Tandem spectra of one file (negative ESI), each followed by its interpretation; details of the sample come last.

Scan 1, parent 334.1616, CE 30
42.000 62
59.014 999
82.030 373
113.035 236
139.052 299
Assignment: Small ions: 82.030 C4H4NO-, 59.014 C2H3O2-. Tentative formulas, best first: C13H24N3O7-, score 0.34. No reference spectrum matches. Observed at 5.0 min.

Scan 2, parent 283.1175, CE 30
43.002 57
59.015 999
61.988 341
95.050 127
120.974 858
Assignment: Tentative composition C14H19O6-. Much of the strong signal is not assigned to this ion. The spectrum may be mixed. Observed at 5.0 min.

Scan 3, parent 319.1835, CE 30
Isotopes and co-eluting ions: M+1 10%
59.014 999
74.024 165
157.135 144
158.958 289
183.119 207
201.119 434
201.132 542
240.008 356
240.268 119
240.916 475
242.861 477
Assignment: Small ions: 74.024 C2H4NO2-, 59.014 C2H3O2-. Commonly read as 74.024 (glycinate), though other structures fit. Formula: undetermined. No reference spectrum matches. Observed at 5.1 min.

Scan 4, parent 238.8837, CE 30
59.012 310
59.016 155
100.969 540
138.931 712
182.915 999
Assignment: Likely inorganic or metal-containing ion. A better scan would help confirm this. Estimated probability 0.78. The spectrum may be mixed. Observed at 5.4 min.

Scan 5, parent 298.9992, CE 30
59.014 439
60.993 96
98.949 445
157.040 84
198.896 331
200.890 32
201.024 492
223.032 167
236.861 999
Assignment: Mass differences fit H3PO4 to 201.024. Small ions: 59.014 C2H3O2-. Formula: undetermined. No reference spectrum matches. The spectrum may be mixed. Observed at 5.4 min.

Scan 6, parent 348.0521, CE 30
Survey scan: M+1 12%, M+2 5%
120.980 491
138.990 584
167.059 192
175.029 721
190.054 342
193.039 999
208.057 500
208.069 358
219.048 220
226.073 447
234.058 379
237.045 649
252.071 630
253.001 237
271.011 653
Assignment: Formula: undetermined. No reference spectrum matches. Observed at 5.3 min.

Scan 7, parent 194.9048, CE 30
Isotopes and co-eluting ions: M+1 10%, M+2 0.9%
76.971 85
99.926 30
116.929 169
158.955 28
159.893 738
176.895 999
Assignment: Likely inorganic or metal-containing ion. Estimated probability 0.80. Observed at 5.0 min.

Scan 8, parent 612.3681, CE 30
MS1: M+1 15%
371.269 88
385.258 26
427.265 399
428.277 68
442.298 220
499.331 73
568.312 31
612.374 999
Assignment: Tentative formulas, best first: C39H50NO5-, score 0.58. Top candidate: [M-H]- of C39H51NO5. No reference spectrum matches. Observed at 5.0 min.

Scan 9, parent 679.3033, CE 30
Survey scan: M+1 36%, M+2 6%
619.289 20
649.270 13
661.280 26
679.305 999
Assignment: C40H43N2O8-; most likely C40H44N2O8 as [M-H]-. No structure assigned. A better scan would help confirm this. Estimated probability 0.72. Observed at 5.1 min.
Candidates for C40H44N2O8 [M-H]-, with the chance of each: 0.36 O=C1CCC2(O)C3Cc4cc(-c5cc6c7c(c5O)OC5C(=O)CCC8(O)C(C6)N(CC6CC6)CCC758)c(O)c5c4C2(CCN3CC2CC2)C1O5; 0.64 something else

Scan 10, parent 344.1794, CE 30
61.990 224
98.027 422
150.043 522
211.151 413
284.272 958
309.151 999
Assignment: Ion formula C15H26N3O6-; adduct and structure open. A better scan would help confirm this. Much of the strong signal is not assigned to this ion. The spectrum may be mixed. Observed at 5.1 min.

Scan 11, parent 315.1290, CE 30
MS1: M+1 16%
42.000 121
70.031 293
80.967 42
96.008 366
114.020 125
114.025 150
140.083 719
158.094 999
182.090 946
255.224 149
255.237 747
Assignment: Tentative composition C12H19N4O6-. Estimated probability 0.69. Observed at 5.2 min.

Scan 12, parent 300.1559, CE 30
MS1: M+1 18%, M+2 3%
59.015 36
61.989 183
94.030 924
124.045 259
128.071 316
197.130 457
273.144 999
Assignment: Mass differences fit HCN to 273.144. Tentative formulas, best first: C13H22N3O5-, score 0.68. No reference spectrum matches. Observed at 5.1 min.

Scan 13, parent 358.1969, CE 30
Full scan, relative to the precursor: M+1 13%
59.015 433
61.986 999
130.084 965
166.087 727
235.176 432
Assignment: Ion formula C16H28N3O6-; adduct and structure open. A better scan would help confirm this. Observed at 5.0 min.

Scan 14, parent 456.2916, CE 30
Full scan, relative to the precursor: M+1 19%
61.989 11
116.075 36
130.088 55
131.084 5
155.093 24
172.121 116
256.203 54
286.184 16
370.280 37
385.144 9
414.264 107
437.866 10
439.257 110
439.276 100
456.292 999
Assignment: Ion formula C20H38N7O5-; adduct and structure open. A better scan would help confirm this. Observed at 5.0 min.

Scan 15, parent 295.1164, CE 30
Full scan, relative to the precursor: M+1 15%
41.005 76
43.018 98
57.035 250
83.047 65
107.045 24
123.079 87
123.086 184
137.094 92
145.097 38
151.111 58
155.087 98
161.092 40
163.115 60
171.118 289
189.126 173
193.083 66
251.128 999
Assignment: Mass differences fit CO2 to 251.128. Tentative composition C15H19O6-. A better scan would help confirm this. Estimated probability 0.87. Observed at 5.2 min.
Candidates for C15H20O6 [M-H]-, with the chance of each: 0.13 3-methyl-5-oxo-5-(3,4,5-trimethoxyphenyl)pentanoic acid, COc1cc(C(=O)CC(C)CC(=O)O)cc(OC)c1OC; 0.03 3,5-bis(carboxymethyl)adamantane-1-carboxylic acid, O=C(O)CC12CC3CC(CC(=O)O)(C1)CC(C(=O)O)(C3)C2; 0.84 something else

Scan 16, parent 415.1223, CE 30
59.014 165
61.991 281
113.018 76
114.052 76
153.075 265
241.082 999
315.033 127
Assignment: Small ions: 59.014 C2H3O2-. Tentative formulas, best first: C23H19N4O2S-, score 0.12. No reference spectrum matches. Observed at 5.0 min.

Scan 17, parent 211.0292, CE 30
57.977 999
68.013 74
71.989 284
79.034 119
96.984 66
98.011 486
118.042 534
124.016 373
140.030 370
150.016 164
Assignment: C7H7N4O2S-; most likely C7H8N4O2S as [M-H]-. No structure assigned. A better scan would help confirm this. Estimated probability 0.81. Observed at 5.1 min.

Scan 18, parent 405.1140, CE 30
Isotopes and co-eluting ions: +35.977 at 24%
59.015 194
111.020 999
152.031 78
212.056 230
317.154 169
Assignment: Small ions: 59.015 C2H3O2-. Tentative formulas, best first: C18H22N4O3PS-, score 0.10. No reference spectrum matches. Observed at 5.2 min.

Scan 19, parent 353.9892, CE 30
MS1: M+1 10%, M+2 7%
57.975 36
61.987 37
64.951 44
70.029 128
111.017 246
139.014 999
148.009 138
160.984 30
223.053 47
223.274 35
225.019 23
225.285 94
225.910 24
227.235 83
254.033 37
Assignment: Small ions: 139.014 C5H3N2O3-, 70.029 C3H4NO-. Formula: undetermined. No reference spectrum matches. Observed at 5.1 min.

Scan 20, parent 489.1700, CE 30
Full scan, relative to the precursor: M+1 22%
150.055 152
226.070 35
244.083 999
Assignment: The ion at 244.083 would be the monomer if this is a proton-bound dimer. Tentative formulas, best first: C20H29N2O12-, score 0.37. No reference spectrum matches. Observed at 5.3 min.

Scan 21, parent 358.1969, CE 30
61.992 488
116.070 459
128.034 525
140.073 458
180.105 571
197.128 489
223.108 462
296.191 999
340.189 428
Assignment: Mass differences fit H2O to 340.189. Ion formula C16H28N3O6-; adduct and structure open. A better scan would help confirm this. Observed at 5.3 min.

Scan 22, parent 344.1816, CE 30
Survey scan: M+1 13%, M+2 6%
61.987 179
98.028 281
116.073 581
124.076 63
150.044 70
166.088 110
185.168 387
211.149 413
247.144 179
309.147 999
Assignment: Mass differences fit H2O + NH3 to 309.147. Tentative composition C15H26N3O6-. Estimated probability 0.57. Observed at 5.2 min.

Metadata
MS platform: ABI Sciex 6600 TripleTOF
Study design: Two symbiotic corals, the stony coral Galaxea fascicularis and the soft coral Clavularia inflata, were exposed to acute heat stress (33 °C for 72 h) or kept at 27 °C. Whole holobiont metabolomes were compared to identify lineage-specific thermal responses.
Run type: pooled QC
Method: HILIC, negative mode
Sample: sample source: holobiont; chromatography: HILIC; ACQUITY UPLC BEH Amide (100 x 2.1mm,1.7um); material: Holobiont
Title: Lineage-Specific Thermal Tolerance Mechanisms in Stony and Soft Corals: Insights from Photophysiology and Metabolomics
